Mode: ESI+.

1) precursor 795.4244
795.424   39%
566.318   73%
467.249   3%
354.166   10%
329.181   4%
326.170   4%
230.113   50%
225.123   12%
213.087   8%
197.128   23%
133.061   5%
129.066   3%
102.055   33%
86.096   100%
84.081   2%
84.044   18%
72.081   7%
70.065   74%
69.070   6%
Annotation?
Likely formula C36H58N8O12 ([M+H]+, ion C36H59N8O12+). A better scan would help confirm this. tR 4.6 min.
Peaks: 795.424 C36H59N8O12+ (precursor); 354.166 C16H24N3O6+; 230.113 C9H16N3O4+; 225.123 C11H17N2O3+; 213.087 C9H13N2O4+; 197.128 C10H17N2O2+; 133.061 C4H9N2O3+; 102.055 C4H8NO2+; 86.096 C5H12N+; 84.044 C4H6NO+; 72.081 C4H10N+; 70.065 C4H8N+; 69.070 C5H9+

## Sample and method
Source: Pseudomonas aeruginosa
MS platform: Q Exactive
Extract: ethyl acetate then methanol
Health: cystic fibrosis clinical isolate
Material: culture
Medium: Lysogeny Broth (LB)
Strain: isolate VVP8
Title: P aeruginosa specialized metabolome
Repository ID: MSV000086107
